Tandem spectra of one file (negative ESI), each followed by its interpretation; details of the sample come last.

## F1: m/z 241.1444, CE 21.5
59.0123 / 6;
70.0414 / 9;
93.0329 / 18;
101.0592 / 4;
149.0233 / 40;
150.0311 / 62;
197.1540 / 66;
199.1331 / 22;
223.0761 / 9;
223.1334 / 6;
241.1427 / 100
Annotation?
Best ion formula, uncertain: C13H21O4-. The spectrum may be mixed. Eluted at 65 s.

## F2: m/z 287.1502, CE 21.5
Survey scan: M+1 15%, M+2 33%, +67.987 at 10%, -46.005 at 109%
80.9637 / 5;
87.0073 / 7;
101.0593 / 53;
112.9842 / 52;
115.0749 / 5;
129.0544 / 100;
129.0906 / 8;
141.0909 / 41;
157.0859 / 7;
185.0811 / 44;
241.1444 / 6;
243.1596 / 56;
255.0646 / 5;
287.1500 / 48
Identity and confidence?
The ion is C14H23O6-. Another ion of the same compound would help confirm this. Eluted at 65 s.

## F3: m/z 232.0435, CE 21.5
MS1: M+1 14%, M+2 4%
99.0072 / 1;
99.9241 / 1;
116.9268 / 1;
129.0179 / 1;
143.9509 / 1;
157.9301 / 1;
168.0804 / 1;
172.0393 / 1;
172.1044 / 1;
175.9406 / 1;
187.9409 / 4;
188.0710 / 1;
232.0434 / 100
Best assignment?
Likely inorganic or metal-containing ion. Eluted at 65 s.

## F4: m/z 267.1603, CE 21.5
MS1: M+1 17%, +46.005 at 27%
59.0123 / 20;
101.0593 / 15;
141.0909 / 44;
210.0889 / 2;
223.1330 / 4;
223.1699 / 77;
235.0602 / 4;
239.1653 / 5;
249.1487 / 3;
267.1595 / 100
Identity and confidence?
The ion is C15H23O4-. Eluted at 66 s.

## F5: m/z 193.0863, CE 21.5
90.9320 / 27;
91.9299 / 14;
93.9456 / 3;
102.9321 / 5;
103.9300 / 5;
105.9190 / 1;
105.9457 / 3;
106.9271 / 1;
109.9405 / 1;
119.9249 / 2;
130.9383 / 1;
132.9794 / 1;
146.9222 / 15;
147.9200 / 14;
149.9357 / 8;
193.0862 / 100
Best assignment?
Likely inorganic or metal-containing ion. The spectrum may be mixed. Eluted at 66 s.

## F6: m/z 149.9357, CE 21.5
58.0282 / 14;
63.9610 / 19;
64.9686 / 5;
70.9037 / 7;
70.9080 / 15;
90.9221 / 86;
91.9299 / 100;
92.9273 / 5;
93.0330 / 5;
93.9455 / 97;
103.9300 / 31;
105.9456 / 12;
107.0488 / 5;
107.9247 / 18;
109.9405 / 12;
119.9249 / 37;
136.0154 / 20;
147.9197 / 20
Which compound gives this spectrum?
Likely inorganic or metal-containing ion. Eluted at 67 s.

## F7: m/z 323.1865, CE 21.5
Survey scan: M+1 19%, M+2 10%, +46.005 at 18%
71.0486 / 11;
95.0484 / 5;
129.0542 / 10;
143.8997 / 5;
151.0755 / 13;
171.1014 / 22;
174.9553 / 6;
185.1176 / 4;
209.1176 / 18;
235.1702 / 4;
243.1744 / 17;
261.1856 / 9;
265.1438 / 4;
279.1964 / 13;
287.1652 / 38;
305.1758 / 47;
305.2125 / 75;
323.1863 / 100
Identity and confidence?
Likely formula C18H28O5 ([M-H]-, ion C18H27O5-). Eluted at 67 s.
Annotated peaks: 151.0755 C9H11O2-; 185.1176 C10H17O3-; 209.1176 C12H17O3-; 235.1702 C15H23O2-; 243.1744 C17H23O-; 261.1856 C17H25O2-; 265.1438 C15H21O4-; 279.1964 C17H27O3-; 287.1652 C18H23O3-; 305.1758 C18H25O4-; 323.1863 precursor

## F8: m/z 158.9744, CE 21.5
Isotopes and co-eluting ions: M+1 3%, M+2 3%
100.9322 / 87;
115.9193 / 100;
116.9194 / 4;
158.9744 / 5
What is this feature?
Likely inorganic or metal-containing ion. Eluted at 67 s.

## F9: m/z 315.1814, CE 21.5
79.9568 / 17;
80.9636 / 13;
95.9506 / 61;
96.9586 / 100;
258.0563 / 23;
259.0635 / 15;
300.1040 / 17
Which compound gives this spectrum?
Best ion formula, uncertain: C16H27O6-. This scan alone may not settle the call. The spectrum may be mixed. Eluted at 68 s.

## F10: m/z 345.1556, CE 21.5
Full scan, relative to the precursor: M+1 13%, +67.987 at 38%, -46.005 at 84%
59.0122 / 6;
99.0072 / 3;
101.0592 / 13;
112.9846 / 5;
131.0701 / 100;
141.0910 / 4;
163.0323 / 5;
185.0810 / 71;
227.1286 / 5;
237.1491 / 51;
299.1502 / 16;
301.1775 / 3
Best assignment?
Best ion formula, uncertain: C16H25O8-. Eluted at 68 s.
Annotated peaks: 185.0810 C9H13O4-; 227.1286 C12H19O4-; 237.1491 C14H21O3-; 299.1502 C15H23O6-

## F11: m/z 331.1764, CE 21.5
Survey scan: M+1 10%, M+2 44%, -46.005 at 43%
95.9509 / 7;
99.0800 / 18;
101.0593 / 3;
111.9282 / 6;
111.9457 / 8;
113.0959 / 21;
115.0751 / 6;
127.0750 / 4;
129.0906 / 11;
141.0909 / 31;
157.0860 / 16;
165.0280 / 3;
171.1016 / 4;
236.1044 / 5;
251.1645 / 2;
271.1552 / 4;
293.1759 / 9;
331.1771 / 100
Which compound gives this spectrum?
Best ion formula, uncertain: C16H27O7-. Another ion of the same compound would help confirm this. Eluted at 69 s.

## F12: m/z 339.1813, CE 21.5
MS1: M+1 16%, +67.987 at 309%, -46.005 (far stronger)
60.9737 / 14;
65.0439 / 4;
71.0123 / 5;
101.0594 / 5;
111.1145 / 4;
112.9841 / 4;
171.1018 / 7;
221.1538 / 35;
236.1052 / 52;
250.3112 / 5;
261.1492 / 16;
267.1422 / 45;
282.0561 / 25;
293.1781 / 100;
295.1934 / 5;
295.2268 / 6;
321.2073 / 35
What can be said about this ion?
The ion is C18H27O6-. This scan alone may not settle the call. Eluted at 69 s.

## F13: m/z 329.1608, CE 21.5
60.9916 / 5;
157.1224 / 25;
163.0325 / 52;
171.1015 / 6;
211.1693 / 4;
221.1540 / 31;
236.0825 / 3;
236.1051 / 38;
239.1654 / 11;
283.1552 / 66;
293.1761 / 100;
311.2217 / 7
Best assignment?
Best ion formula, uncertain: C16H25O7-. This scan alone may not settle the call. The spectrum may be mixed. Eluted at 69 s.
Annotated peaks: 157.1224 C9H17O2-; 221.1540 C14H21O2-; 236.1051 C13H16O4-•; 239.1654 C14H23O3-; 283.1552 C15H23O5-

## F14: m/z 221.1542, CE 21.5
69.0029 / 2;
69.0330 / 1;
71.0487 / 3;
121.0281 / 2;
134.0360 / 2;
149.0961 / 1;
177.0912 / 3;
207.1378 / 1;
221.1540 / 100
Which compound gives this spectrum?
Best ion formula, uncertain: C14H21O2-. This scan alone may not settle the call. The spectrum may be mixed. Eluted at 70 s.

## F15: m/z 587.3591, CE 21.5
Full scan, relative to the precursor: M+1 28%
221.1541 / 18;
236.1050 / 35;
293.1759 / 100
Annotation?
Best ion formula, uncertain: C34H51O8-. Eluted at 70 s.
Annotated peaks: 221.1541 C14H21O2-; 236.1050 C13H16O4-•; 293.1759 C17H25O4-

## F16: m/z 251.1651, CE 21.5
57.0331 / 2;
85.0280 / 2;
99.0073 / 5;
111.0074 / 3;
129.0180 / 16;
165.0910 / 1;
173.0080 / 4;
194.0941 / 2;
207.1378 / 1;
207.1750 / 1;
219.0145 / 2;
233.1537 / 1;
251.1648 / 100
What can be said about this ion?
Best ion formula, uncertain: C15H23O3-. The spectrum may be mixed. Eluted at 70 s.

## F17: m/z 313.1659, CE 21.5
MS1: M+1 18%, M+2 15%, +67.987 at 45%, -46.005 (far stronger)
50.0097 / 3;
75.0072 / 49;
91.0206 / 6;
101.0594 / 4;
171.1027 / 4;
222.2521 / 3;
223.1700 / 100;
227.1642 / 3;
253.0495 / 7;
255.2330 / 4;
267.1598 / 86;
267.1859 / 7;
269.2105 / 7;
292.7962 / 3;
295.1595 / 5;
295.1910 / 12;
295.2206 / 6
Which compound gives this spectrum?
Best ion formula, uncertain: C16H25O6-. Eluted at 70 s.
Annotated peaks: 171.1027 C9H15O3-; 223.1700 C14H23O2-; 267.1598 C15H23O4-

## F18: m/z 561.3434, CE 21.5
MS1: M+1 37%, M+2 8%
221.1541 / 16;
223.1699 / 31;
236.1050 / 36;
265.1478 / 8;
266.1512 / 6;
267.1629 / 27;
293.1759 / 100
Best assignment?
Best ion formula, uncertain: C32H49O8-. Eluted at 71 s.
Annotated peaks: 221.1541 C14H21O2-; 223.1699 C14H23O2-; 236.1050 C13H16O4-•; 293.1759 C17H25O4-

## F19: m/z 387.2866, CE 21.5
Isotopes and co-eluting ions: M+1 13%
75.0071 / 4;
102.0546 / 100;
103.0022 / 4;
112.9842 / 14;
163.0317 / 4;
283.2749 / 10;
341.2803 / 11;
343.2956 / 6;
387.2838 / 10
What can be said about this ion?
Best ion formula, uncertain: C20H39N2O5-. Eluted at 71 s.

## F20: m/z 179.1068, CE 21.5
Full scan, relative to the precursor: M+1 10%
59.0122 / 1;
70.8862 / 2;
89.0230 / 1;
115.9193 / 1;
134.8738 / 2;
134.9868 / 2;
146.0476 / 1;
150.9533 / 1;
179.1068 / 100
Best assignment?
Likely inorganic or metal-containing ion. This scan alone may not settle the call. Eluted at 71 s.

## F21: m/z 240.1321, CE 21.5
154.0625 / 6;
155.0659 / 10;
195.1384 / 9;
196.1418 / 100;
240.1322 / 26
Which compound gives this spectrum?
Best ion formula, uncertain: C13H19O4-. The selected precursor is its M+1 isotope peak. Eluted at 72 s.

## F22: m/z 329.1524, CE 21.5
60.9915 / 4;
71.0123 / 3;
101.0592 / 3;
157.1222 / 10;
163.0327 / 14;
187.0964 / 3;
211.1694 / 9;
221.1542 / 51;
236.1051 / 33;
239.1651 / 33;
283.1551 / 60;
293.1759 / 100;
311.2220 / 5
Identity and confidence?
Likely formula C17H26O4 ([M+Cl]-, ion C17H26ClO4-). The spectrum may be mixed. Eluted at 72 s.
Annotated peaks: 163.0327 C10H8Cl-; 211.1694 C13H23O2-; 221.1542 C14H21O2-; 239.1651 C14H23O3-; 293.1759 C17H25O4-

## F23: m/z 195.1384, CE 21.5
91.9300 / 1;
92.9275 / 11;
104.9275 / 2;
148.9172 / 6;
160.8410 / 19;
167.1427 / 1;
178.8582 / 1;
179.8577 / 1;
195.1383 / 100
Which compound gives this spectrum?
Likely inorganic or metal-containing ion. The spectrum may be mixed. Eluted at 73 s.

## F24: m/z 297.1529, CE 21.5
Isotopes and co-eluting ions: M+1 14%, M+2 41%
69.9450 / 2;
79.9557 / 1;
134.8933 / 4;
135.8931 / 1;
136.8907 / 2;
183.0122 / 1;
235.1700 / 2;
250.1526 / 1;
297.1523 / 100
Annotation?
Best ion formula, uncertain: C16H25O3S-. Eluted at 73 s.

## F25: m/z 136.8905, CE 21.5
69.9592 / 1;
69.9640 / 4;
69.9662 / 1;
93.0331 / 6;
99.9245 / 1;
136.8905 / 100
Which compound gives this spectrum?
Likely inorganic or metal-containing ion. This scan alone may not settle the call. Eluted at 73 s.

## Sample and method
Organism or sample type: Solanum lycopersicum
Mass spectrometer: Thermo Q Exactive Plus Orbitrap
Study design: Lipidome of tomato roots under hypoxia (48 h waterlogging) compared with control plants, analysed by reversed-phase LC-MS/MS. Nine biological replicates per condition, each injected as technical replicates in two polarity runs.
Method: C30 reversed phase, negative mode
Extract: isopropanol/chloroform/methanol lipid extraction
Material: roots
Strain: Moneymaker
Treatment: hypoxia (48 h waterlogging)
Dataset: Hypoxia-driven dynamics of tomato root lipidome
